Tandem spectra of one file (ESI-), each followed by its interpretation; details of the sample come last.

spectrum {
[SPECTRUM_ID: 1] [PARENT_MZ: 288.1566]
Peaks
moz=74.024, rel_int=56, assignment=C2H4NO2-
moz=88.040, rel_int=100, assignment=C3H6NO2-
moz=110.024, rel_int=82, assignment=C5H4NO2-
moz=111.019, rel_int=56, assignment=C4H3N2O2-
moz=143.118, rel_int=35, assignment=C7H15N2O-
moz=169.098, rel_int=30, assignment=C8H13N2O2-
moz=200.056, rel_int=52, assignment=C8H10NO5- (loss of C4H12N2)
moz=200.140, rel_int=33, assignment=C9H18N3O2- (loss of C3H4O3)
moz=243.062, rel_int=93
moz=244.130, rel_int=98, assignment=C10H18N3O4- (loss of C2H4O)
}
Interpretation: Best ion formula, uncertain: C12H22N3O5-. The call may need more than this one scan. Elutes at 2.8 min. Energy setting: 35.
Candidates for C12H23N3O5 [M-H]-, with the chance of each: Ala-Thr-Val, CC(N)C(=O)NC(C(=O)NC(C(=O)O)C(C)C)C(C)O (26%); Thr-Ala-Val, CC(NC(=O)C(N)C(C)O)C(=O)NC(C(=O)O)C(C)C (4%); not listed (70%)

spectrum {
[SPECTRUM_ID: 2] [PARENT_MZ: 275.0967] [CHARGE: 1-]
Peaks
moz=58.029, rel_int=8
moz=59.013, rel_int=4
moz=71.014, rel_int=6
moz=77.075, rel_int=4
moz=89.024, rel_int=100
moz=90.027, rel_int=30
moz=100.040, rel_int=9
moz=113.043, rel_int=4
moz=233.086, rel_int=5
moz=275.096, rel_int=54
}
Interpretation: Likely formula C11H17NO7 ([M-H]-, ion C11H16NO7-). The selected precursor is its M+1 isotope peak. Elutes at 2.2 min. Energy setting: 35.

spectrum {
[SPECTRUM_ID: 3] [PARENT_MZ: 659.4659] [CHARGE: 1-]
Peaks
moz=78.959, rel_int=2
moz=110.985, rel_int=5, assignment=CH4O4P-
moz=167.011, rel_int=3
moz=227.201, rel_int=2
moz=253.217, rel_int=100, assignment=C16H29O2-
moz=254.220, rel_int=6
moz=255.233, rel_int=36, assignment=C16H31O2-
moz=423.251, rel_int=4, assignment=C20H40O7P-
moz=659.465, rel_int=13, assignment=precursor
}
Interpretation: Likely formula C36H69O8P ([M-H]-, ion C36H68O8P-). Class: Glycerophospholipids. Elutes at 0.9 min. Energy setting: 35.
Candidates for C36H69O8P [M-H]-, with the chance of each: CCCCC=CCCCCCCCCCC(=O)OC(COC(=O)CCCCCCCCCCCCCCC)COP(=O)(O)OC (29%); not listed (71%)

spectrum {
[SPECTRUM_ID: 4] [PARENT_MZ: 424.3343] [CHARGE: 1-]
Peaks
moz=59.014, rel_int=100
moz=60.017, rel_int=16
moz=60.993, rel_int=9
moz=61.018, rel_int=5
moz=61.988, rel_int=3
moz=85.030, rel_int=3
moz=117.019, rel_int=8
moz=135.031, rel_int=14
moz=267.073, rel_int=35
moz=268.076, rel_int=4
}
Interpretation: Unknown. Elutes at 3.0 min. Energy setting: 35.

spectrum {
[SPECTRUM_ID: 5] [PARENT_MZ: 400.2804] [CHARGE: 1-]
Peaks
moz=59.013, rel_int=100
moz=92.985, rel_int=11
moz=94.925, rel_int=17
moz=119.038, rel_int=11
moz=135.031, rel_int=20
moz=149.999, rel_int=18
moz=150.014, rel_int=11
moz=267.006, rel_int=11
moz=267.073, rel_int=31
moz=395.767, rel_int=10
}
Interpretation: Unassigned. Elutes at 3.0 min. Energy setting: 35.

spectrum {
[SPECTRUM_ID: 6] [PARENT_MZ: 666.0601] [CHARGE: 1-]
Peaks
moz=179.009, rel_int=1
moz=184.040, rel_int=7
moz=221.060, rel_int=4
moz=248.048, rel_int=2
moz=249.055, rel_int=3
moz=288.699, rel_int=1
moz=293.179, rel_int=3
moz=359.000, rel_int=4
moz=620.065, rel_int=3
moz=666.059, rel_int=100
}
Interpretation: Ranked ion formulas (unconfirmed): C18H26N3O20P2-, score 0.43. Elutes at 0.9 min. Energy setting: 35.

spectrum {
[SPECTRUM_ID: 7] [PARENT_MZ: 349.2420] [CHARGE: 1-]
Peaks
moz=69.068, rel_int=2
moz=79.957, rel_int=3
moz=96.960, rel_int=100, assignment=HO4S-
moz=149.984, rel_int=2
moz=150.001, rel_int=3
moz=265.147, rel_int=51, assignment=C12H25O4S- (loss of C6H12)
moz=266.151, rel_int=5
moz=349.241, rel_int=90, assignment=precursor
}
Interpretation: Likely formula C18H38O4S ([M-H]-, ion C18H37O4S-). Elutes at 0.9 min. Energy setting: 35.
Candidates for C18H38O4S [M-H]-, with the chance of each: Sulfuric acid, monooctadecyl ester, CCCCCCCCCCCCCCCCCCOS(=O)(=O)O (15%); not listed (85%)

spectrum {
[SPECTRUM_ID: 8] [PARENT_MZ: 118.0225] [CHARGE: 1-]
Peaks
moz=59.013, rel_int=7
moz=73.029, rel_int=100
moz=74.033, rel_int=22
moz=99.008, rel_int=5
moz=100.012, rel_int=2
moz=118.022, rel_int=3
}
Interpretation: [M-H]- of C4H6O4, probably Succinic acid, O=C(O)CCC(=O)O. The selected precursor is its M+1 isotope peak. Elutes at 2.9 min. Energy setting: 35.

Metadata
Source: Vibrio cholerae
Mass spectrometer: Thermo Fusion Orbitrap
This injection: method: hilic neg; material: bacterial cells; strain: N16961 background
Title: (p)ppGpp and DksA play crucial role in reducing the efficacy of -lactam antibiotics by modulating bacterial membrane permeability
